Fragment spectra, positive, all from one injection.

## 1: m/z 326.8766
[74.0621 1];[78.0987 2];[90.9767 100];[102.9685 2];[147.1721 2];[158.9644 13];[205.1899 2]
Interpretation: Reads as inorganic or metal-containing ion. (p = 0.65). RT = 22.3 min

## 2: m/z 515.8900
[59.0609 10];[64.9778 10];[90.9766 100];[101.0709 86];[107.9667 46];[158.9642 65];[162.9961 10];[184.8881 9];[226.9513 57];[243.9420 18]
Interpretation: Reads as inorganic or metal-containing ion. (p = 0.80). RT = 20.9 min

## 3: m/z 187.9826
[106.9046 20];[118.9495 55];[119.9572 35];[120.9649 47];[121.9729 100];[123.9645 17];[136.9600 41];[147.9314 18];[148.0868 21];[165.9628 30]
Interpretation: Reads as inorganic or metal-containing ion. (p = 0.80). RT = 20.9 min

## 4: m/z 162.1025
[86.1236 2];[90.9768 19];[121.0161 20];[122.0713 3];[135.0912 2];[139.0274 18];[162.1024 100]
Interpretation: Precursor loses HCN to 135.0912. By mass alone: 135.0912 C8H11N2+, 122.0713 C6H8N3+. RT = 21.3 min

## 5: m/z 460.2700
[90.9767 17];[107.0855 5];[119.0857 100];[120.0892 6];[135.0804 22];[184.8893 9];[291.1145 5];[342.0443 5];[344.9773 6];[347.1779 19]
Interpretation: By mass alone: 119.0857 C9H11+, 107.0855 C8H11+. RT = 19.9 min

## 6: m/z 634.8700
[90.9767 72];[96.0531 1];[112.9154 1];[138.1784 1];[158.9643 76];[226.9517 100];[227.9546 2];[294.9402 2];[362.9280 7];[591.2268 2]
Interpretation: Reads as inorganic or metal-containing ion. (p = 0.80). RT = 23.0 min

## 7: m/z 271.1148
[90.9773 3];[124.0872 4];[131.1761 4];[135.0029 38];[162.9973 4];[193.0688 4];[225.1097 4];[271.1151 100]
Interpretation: Precursor loses CH2O2 to 225.1097, C6H6 to 193.0688. RT = 22.1 min

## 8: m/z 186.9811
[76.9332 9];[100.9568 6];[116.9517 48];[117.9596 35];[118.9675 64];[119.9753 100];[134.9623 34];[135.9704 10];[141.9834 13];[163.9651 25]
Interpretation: Reads as inorganic or metal-containing ion. (p = 0.80). RT = 21.3 min

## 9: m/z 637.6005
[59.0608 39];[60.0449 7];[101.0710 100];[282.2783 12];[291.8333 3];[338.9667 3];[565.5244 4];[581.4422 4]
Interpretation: By mass alone: 101.0710 C4H9N2O+, 60.0449 C2H6NO+, 59.0608 C2H7N2+. Formula candidates: C43H77N2O+ (81% of fragment height). RT = 21.4 min

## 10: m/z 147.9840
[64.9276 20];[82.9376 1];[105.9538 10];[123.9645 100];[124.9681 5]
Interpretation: Reads as inorganic or metal-containing ion. (p = 0.80). RT = 21.0 min

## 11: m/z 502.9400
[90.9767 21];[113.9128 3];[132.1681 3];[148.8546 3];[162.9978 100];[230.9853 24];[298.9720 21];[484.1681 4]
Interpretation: Reads as inorganic or metal-containing ion. (p = 0.80). RT = 21.7 min

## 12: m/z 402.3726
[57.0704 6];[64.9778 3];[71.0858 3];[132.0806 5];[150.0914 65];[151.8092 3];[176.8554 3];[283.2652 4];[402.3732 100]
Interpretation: Best ion formula, uncertain: C27H48NO+. (p = 0.90). RT = 21.3 min.
Assigned peaks: 402.3732 = precursor | 150.0914 = C9H12NO+ | 132.0806 = C9H10N+ | 71.0858 = C5H11+ | 57.0704 = C4H9+

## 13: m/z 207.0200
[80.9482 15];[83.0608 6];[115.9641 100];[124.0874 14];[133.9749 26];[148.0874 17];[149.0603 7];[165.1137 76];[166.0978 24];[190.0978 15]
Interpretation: Unknown. RT = 21.2 min

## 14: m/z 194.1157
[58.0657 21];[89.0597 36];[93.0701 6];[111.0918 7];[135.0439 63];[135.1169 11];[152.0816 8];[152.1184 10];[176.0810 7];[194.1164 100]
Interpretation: By mass alone: 152.0816 C7H10N3O+, 135.1169 C10H15+, 89.0597 C4H9O2+, 58.0657 C3H8N+. RT = 22.6 min

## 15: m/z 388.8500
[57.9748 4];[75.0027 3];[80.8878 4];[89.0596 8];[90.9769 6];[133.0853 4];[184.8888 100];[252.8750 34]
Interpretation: Reads as inorganic or metal-containing ion. (p = 0.80). RT = 20.8 min

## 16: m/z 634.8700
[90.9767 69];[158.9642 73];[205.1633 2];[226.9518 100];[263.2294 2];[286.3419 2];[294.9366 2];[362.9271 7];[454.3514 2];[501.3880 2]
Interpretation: Reads as inorganic or metal-containing ion. (p = 0.80). RT = 22.3 min

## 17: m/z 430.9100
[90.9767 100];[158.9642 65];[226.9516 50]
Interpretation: Reads as inorganic or metal-containing ion. (p = 0.80). RT = 22.7 min

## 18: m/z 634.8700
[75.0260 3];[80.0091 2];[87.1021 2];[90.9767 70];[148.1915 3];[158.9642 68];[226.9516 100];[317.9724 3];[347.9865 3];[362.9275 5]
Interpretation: Reads as inorganic or metal-containing ion. (p = 0.80). RT = 21.4 min

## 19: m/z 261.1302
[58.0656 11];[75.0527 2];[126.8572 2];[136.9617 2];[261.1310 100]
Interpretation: Best ion formula, uncertain: C10H22NaO6+. Another ion of the same compound would help confirm this. RT = 22.6 min

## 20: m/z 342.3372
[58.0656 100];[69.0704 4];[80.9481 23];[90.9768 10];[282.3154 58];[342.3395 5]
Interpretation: Likely formula C21H43NO2 ([M+H]+, ion C21H44NO2+). (p = 0.75). RT = 21.1 min.
Assigned peaks: 342.3395 = precursor | 282.3154 = C19H40N+ (C2H4O2 lost) | 58.0656 = C3H8N+

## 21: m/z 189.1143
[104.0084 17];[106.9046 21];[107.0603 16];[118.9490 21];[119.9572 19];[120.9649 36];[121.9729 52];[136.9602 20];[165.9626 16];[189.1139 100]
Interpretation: Reads as inorganic or metal-containing ion. A better scan would help confirm this. (p = 0.66). RT = 21.4 min

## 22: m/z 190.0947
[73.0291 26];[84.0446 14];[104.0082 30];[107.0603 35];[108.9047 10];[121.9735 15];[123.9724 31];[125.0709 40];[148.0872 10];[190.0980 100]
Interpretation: By mass alone: 107.0603 C6H7N2+, 84.0446 C4H6NO+. RT = 20.2 min

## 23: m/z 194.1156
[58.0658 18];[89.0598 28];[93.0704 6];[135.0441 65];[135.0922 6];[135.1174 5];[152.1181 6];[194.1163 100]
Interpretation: Likely formula C11H15NO2 ([M+H]+, ion C11H16NO2+). (p = 0.81). RT = 22.2 min.
Chance of each structure for C11H15NO2 [M+H]+: Butyl 4-aminobenzoate, CCCCOC(=O)c1ccc(N)cc1 (0.25) | something else (0.75)
Assigned peaks: 194.1163 = precursor | 135.1174 = C10H15+ (CHNO2 lost) | 135.0441 = C8H7O2+ (C3H9N lost) | 93.0704 = C7H9+ | 58.0658 = C3H8N+

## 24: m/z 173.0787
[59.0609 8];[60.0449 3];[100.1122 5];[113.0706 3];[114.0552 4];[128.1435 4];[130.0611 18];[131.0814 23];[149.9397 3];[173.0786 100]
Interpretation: By mass alone: 131.0814 C5H11N2O2+, 114.0552 C5H8NO2+, 113.0706 C5H9N2O+. RT = 20.0 min

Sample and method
Acquired on: Q-Exactive plus
Preparation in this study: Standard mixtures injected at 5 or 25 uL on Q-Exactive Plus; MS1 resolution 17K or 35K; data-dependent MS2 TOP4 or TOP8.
Method: MS1 resolution 17K, TOP4
Dose: concentration level 2
Material: NIH standard mixture
Run type: standard
Title: MassFuser evaluation - NIH and NIST datasets
Repository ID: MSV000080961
